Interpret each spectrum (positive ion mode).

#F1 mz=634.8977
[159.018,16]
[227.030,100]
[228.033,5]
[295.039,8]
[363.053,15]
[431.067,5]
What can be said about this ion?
Reads as inorganic or metal-containing ion. This scan alone may not settle the call. Elutes at 12.4 min.

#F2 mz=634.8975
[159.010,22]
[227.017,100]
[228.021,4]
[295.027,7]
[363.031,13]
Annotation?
Reads as inorganic or metal-containing ion. This scan alone may not settle the call. Elutes at 12.9 min.

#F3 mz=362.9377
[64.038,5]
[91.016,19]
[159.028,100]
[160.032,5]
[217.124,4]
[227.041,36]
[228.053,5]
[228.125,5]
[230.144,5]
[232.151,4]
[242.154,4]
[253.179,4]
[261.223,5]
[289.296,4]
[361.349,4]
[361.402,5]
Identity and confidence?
Reads as inorganic or metal-containing ion. This scan alone may not settle the call. Elutes at 13.1 min.

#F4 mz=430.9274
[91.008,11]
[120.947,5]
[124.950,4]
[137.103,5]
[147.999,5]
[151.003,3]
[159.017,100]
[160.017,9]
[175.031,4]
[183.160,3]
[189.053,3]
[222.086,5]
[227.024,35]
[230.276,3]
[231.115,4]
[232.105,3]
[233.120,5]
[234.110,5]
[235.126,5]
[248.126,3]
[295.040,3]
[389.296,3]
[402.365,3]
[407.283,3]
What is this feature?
Reads as inorganic or metal-containing ion. This scan alone may not settle the call. Elutes at 12.6 min.

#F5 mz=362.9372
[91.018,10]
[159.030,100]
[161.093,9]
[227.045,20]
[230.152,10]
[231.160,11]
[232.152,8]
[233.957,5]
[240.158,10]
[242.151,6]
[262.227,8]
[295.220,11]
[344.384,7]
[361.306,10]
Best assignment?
Reads as inorganic or metal-containing ion. This scan alone may not settle the call. Elutes at 12.1 min.

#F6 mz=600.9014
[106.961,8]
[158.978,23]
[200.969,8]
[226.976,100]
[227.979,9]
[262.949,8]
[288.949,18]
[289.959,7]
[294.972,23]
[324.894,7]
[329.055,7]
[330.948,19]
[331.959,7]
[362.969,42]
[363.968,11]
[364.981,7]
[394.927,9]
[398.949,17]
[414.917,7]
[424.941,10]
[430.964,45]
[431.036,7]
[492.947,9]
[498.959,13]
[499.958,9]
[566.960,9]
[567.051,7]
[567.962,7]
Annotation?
Reads as inorganic or metal-containing ion. This scan alone may not settle the call. Elutes at 13.2 min.

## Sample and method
Source given for the study: Scleractinia
MS platform: maXis
Preparation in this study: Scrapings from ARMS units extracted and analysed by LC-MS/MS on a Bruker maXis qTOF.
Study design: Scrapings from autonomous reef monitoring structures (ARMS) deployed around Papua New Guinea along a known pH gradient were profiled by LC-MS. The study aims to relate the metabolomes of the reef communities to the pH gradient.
Run details: setting: coral reef with pH gradient, Papua New Guinea; material: ARMS unit scrapings; method: maXis qTOF LC-MS
Data set: Papua New Guinea pH gradient ARMS
